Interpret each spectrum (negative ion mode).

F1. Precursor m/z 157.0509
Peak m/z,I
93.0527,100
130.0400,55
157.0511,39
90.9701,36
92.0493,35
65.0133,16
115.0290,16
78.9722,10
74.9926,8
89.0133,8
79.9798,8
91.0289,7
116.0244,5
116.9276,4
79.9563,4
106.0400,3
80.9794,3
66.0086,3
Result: Ion formula probably C7H9O4-. This spectrum alone may not be enough to confirm it. The spectrum may be mixed. RT = 19 s Collision energy 35.

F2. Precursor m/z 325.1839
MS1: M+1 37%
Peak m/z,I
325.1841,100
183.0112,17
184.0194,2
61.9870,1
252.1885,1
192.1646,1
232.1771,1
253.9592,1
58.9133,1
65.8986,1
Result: Ion formula C18H29O3S-; adduct and structure open. A better scan would help confirm this. RT = 29 s Collision energy 35.

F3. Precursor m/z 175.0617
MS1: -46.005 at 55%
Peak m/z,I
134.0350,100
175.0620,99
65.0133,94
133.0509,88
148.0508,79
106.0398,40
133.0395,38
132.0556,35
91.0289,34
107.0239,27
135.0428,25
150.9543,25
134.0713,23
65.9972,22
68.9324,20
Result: Ion formula probably C7H11O5-. A better scan would help confirm this. Much of the strong signal is not assigned to this ion. RT = 50 s Collision energy 35.

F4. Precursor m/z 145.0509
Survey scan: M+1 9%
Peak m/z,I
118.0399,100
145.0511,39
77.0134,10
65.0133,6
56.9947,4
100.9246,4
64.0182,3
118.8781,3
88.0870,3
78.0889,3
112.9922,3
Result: Ion formula probably C6H9O4-. A better scan would help confirm this. Much of the strong signal is not assigned to this ion. RT = 67 s Collision energy 35.

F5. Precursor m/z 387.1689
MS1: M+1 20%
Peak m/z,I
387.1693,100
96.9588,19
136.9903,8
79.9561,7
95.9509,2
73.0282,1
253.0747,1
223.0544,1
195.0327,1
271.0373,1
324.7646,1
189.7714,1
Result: C15H31O9S-; most likely C15H32O9S as [M-H]-. No structure assigned. RT = 85 s Collision energy 35.

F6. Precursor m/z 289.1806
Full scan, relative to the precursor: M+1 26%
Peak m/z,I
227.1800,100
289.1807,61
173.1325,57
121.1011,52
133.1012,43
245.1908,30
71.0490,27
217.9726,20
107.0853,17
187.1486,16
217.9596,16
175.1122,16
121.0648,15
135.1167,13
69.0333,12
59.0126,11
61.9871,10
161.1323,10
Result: Ion formula probably C18H25O3-. A better scan would help confirm this. RT = 88 s Collision energy 35.

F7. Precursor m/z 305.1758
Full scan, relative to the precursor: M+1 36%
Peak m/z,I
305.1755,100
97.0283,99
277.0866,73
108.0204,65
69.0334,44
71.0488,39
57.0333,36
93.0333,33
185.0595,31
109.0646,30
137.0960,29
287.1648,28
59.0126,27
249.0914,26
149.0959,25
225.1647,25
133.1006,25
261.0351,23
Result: Ion formula probably C18H25O4-. RT = 89 s Collision energy 35.

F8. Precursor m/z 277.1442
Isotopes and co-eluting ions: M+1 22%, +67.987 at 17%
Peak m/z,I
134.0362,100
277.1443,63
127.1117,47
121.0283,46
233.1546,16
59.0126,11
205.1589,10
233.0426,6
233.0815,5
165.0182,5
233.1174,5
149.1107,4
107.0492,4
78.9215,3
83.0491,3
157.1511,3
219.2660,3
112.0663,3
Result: Ion formula probably C16H21O4-. Possibly formed in the source. RT = 94 s Collision energy 35.

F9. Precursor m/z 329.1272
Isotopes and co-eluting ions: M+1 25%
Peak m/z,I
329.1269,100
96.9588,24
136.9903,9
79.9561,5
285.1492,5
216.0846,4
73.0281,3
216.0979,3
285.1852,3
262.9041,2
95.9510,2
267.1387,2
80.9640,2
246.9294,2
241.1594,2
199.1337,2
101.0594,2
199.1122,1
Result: C12H25O8S-; most likely C12H26O8S as [M-H]-. No structure assigned. RT = 96 s Collision energy 35.

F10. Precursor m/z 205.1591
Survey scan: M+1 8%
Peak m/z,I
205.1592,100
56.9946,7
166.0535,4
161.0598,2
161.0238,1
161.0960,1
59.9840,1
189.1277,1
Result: Ion formula probably C14H21O-. Possibly formed in the source. RT = 103 s Collision energy 35.

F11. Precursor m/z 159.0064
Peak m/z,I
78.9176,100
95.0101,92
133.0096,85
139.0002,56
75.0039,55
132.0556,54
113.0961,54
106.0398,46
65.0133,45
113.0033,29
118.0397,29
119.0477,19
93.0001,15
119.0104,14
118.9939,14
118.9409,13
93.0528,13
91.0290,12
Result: Ion formula probably C7H4NaO3-. Another ion of the same compound would help confirm this. Much of the strong signal is not assigned to this ion. The spectrum may be mixed. RT = 111 s Collision energy 35.

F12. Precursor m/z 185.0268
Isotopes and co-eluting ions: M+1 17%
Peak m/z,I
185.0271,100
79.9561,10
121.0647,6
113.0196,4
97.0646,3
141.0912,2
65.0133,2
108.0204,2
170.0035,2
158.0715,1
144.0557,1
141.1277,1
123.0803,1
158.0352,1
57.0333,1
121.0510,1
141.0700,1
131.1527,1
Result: Ion formula probably C8H9O3S-. A better scan would help confirm this. RT = 121 s Collision energy 35.

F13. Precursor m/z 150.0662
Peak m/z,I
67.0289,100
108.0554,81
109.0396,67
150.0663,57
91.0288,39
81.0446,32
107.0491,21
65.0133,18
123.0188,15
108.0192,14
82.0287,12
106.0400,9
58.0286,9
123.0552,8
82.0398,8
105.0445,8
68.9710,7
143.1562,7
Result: Losses from the precursor: C2H2O to 108.0554, C3H6 to 108.0192. RT = 122 s Collision energy 35.

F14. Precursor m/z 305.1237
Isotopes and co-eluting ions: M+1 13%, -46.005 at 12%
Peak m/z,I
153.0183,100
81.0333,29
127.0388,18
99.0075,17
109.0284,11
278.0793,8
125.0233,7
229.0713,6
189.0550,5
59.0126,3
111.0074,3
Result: Ion formula probably C13H21O8-. RT = 137 s Collision energy 35.

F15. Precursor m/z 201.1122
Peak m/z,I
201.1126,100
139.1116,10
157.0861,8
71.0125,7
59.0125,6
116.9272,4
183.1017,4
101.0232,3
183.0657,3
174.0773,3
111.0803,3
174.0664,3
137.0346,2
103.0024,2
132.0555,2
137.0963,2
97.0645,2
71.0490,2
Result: Losses from the precursor: H2O to 183.1017, CH2O2 + H2O to 137.0963. RT = 140 s Collision energy 35.

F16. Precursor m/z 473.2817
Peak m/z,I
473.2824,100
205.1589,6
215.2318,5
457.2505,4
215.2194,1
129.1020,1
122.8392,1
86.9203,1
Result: Ion formula probably C28H42O4P-. A better scan would help confirm this. RT = 141 s Collision energy 35.

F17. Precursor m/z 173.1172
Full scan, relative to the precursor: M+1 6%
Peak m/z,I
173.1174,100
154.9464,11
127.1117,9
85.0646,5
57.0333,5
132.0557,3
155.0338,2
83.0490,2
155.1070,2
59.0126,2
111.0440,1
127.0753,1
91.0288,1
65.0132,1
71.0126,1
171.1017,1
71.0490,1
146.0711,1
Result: Losses from the precursor: H2O to 155.1070, CH2O2 to 127.1117, C2H6O to 127.0753. RT = 143 s Collision energy 35.

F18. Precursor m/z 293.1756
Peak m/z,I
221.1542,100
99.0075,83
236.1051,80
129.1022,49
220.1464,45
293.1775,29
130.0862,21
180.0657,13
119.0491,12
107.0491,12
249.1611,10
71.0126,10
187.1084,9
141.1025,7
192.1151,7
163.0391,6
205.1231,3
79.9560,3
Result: Ion formula C17H25O4-; adduct and structure open. The spectrum may be mixed. RT = 143 s Collision energy 35.

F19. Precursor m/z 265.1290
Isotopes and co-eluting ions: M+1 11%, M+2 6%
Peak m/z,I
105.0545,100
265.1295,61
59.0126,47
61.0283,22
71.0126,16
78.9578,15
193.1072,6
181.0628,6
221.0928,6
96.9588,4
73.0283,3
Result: C11H21O7-; most likely C11H22O7 as [M-H]-. No structure assigned. RT = 146 s Collision energy 35.

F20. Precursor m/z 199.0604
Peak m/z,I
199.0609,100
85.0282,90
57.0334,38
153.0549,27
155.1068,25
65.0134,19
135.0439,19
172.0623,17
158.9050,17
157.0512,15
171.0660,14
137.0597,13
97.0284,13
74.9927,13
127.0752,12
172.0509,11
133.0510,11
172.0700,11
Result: Ion formula probably C9H11O5-. Another ion of the same compound would help confirm this. The spectrum may be mixed. RT = 150 s Collision energy 35.

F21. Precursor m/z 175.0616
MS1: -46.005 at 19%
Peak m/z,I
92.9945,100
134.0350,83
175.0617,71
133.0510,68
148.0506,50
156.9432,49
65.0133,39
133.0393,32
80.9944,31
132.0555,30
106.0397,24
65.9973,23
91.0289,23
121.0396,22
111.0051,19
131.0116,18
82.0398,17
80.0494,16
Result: Ion formula probably C7H11O5-. Another ion of the same compound would help confirm this. Much of the strong signal is not assigned to this ion. RT = 153 s Collision energy 35.

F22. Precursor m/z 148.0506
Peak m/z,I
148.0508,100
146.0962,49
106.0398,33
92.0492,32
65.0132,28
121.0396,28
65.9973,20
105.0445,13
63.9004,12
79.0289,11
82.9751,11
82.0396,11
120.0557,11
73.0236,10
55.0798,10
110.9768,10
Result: Losses from the precursor: HCN to 121.0396, CO to 120.0557, C2H2O to 106.0398, HNCO to 105.0445. RT = 201 s Collision energy 35.

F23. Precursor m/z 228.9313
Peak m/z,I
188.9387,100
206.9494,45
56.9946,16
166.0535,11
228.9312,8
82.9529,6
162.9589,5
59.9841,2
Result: Reads as inorganic or metal-containing ion. Estimated probability 0.80. RT = 205 s Collision energy 35.

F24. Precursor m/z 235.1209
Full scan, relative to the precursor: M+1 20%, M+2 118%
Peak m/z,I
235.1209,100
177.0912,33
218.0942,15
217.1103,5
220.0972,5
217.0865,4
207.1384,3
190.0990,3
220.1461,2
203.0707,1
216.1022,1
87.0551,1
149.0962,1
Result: Losses from the precursor: NH3 to 218.0942, H2O to 217.1103. RT = 210 s Collision energy 35.

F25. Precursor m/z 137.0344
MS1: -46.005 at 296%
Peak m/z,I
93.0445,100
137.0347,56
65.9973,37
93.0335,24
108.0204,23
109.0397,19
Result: Losses from the precursor: CO to 109.0397, CO2 to 93.0445. Fragments with one fitting formula: 108.0204 C4H2N3O-. RT = 213 s Collision energy 35.

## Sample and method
Mass spectrometer: Q Exactive
This injection: method: HILIC negative mode DDA; treatment: unamended control (no labelled homarine); latitude and longitude as deposited: 48.15 N, 123.01 W; material: marine particulate matter on filter; setting: Puget Sound seawater, 8 m depth, summer; time: 0 hours
Data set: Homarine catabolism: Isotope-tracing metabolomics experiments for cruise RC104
